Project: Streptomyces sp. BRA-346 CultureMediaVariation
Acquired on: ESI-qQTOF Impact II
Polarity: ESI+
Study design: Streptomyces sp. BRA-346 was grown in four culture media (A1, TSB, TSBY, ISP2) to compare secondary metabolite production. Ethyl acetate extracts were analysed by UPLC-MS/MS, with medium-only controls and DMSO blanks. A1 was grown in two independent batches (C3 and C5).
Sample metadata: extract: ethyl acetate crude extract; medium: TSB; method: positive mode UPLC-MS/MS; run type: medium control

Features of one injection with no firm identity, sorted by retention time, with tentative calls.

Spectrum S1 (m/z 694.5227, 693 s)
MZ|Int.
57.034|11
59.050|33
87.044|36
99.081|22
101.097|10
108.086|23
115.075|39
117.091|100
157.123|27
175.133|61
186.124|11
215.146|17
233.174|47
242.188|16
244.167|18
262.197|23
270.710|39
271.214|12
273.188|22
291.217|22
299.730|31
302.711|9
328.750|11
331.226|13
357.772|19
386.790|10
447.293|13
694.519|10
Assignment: Fragments with one fitting formula: 117.091 C6H13O2+, 87.044 C4H7O2+, 59.050 C3H7O+.

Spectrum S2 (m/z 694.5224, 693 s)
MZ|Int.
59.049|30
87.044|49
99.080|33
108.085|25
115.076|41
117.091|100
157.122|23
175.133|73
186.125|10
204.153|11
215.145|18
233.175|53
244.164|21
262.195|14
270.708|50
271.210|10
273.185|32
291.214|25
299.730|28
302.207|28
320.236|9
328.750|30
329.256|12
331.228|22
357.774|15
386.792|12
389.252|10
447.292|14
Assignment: Fragments with one fitting formula: 117.091 C6H13O2+, 115.076 C6H11O2+, 87.044 C4H7O2+.

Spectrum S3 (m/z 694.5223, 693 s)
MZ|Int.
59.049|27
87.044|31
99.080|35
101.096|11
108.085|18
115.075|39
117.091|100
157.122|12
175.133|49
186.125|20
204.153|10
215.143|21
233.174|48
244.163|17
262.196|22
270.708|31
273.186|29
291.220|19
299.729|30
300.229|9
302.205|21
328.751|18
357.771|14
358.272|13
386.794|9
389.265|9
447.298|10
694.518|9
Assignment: Fragments with one fitting formula: 99.080 C6H11O+, 87.044 C4H7O2+, 59.049 C3H7O+.

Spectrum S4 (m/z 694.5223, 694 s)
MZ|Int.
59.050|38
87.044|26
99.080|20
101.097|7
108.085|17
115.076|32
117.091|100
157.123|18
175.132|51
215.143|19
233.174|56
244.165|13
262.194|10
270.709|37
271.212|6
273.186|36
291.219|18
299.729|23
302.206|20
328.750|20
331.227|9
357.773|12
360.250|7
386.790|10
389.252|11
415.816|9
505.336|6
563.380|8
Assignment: Fragments with one fitting formula: 115.076 C6H11O2+, 87.044 C4H7O2+, 59.050 C3H7O+.

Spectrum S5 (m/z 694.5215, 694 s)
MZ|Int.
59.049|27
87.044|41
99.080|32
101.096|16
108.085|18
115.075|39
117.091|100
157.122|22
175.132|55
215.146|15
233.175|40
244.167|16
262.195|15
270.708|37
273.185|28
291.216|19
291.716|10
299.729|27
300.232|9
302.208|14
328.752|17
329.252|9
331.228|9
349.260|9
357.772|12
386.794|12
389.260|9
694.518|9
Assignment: Fragments with one fitting formula: 101.096 C6H13O+, 87.044 C4H7O2+, 59.049 C3H7O+.

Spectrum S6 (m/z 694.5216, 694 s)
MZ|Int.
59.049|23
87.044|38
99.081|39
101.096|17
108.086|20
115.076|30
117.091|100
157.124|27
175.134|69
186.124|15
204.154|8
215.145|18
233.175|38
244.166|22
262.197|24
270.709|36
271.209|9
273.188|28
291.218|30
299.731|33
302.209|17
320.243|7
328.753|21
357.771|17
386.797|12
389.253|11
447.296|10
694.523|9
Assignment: Fragments with one fitting formula: 117.091 C6H13O2+, 115.076 C6H11O2+, 87.044 C4H7O2+.

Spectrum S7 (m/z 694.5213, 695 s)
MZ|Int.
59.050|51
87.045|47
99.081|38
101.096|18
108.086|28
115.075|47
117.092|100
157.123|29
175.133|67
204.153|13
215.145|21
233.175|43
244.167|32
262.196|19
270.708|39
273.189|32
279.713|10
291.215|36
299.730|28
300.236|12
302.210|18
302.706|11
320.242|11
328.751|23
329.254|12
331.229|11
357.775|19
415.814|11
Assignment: Fragments with one fitting formula: 117.092 C6H13O2+, 87.045 C4H7O2+, 59.050 C3H7O+.

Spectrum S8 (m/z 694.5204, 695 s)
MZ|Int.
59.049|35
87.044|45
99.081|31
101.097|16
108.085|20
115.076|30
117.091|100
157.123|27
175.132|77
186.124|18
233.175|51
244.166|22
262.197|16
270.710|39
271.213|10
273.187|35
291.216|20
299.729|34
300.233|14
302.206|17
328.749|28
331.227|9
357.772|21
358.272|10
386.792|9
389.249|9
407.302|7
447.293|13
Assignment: Fragments with one fitting formula: 117.091 C6H13O2+, 87.044 C4H7O2+, 59.049 C3H7O+.

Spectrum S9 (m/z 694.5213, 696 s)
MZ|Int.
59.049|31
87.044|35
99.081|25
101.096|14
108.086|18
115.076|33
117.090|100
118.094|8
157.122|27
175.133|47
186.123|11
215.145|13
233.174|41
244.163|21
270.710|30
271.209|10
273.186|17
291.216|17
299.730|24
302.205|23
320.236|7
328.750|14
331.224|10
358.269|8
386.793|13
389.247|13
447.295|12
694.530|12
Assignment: Fragments with one fitting formula: 115.076 C6H11O2+, 87.044 C4H7O2+, 59.049 C3H7O+.

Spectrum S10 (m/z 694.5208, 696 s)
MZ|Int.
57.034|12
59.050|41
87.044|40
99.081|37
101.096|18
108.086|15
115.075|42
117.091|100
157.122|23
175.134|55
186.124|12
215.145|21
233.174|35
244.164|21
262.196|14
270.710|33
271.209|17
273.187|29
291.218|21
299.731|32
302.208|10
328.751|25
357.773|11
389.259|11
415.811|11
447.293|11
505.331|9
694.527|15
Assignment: Fragments with one fitting formula: 115.075 C6H11O2+, 87.044 C4H7O2+, 59.050 C3H7O+.

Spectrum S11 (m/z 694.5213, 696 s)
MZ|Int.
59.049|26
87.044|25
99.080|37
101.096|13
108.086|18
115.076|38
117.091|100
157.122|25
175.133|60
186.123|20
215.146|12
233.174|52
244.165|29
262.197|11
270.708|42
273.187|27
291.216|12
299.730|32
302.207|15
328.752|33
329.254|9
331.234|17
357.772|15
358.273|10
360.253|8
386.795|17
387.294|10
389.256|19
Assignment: Fragments with one fitting formula: 117.091 C6H13O2+, 115.076 C6H11O2+, 99.080 C6H11O+.

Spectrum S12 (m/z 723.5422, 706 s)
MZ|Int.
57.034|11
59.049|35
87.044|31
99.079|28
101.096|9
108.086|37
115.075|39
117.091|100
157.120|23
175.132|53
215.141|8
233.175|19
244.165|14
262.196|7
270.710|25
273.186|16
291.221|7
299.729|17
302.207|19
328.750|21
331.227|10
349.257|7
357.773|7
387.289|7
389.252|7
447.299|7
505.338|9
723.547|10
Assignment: Fragments with one fitting formula: 117.091 C6H13O2+, 87.044 C4H7O2+, 59.049 C3H7O+.

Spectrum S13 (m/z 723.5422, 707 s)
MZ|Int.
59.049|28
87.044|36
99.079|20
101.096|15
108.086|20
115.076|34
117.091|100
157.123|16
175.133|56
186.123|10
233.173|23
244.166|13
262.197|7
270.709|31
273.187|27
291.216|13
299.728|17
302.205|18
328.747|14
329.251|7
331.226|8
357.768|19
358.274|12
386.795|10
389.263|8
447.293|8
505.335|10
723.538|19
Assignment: Fragments with one fitting formula: 115.076 C6H11O2+, 87.044 C4H7O2+, 59.049 C3H7O+.

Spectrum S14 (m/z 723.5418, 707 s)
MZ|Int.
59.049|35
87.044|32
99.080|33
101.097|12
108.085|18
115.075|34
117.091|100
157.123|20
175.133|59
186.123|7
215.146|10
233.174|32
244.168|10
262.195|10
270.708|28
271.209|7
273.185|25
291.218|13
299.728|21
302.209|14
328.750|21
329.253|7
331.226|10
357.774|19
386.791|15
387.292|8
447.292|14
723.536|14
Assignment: Fragments with one fitting formula: 117.091 C6H13O2+, 99.080 C6H11O+, 59.049 C3H7O+. Ranked ion formulas (unconfirmed): C42H75O9+ (66% of fragment height).

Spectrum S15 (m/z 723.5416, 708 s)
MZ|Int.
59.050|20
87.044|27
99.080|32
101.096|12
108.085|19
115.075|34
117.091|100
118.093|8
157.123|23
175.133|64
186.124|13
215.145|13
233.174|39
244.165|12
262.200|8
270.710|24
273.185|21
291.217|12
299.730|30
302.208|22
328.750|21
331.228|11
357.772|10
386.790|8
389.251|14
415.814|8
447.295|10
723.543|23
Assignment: Fragments with one fitting formula: 117.091 C6H13O2+, 115.075 C6H11O2+, 99.080 C6H11O+.

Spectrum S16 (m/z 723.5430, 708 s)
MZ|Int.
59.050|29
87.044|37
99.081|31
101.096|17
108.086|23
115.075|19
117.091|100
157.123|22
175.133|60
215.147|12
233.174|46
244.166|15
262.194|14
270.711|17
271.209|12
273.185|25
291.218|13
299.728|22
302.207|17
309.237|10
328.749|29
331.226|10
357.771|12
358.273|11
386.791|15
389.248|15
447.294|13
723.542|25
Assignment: Fragments with one fitting formula: 117.091 C6H13O2+, 99.081 C6H11O+, 87.044 C4H7O2+.

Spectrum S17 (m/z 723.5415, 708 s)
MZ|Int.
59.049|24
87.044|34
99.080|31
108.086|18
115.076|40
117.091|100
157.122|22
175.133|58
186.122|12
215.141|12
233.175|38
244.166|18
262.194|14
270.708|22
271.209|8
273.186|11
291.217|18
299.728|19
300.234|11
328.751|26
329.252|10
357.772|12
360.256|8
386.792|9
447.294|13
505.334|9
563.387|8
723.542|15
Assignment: Fragments with one fitting formula: 117.091 C6H13O2+, 115.076 C6H11O2+, 87.044 C4H7O2+.

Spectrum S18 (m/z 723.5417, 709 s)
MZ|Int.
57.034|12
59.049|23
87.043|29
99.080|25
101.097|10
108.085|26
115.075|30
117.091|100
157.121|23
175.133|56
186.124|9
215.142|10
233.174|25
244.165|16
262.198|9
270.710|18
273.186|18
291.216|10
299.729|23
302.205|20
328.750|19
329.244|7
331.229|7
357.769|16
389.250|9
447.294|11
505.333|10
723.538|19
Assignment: Fragments with one fitting formula: 117.091 C6H13O2+, 115.075 C6H11O2+, 87.043 C4H7O2+.

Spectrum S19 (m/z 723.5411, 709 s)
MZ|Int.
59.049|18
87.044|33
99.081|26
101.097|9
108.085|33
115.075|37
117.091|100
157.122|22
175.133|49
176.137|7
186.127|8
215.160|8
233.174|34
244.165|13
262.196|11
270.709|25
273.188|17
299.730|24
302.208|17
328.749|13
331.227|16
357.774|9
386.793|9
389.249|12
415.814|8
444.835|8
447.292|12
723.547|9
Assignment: Fragments with one fitting formula: 117.091 C6H13O2+, 115.075 C6H11O2+, 87.044 C4H7O2+.
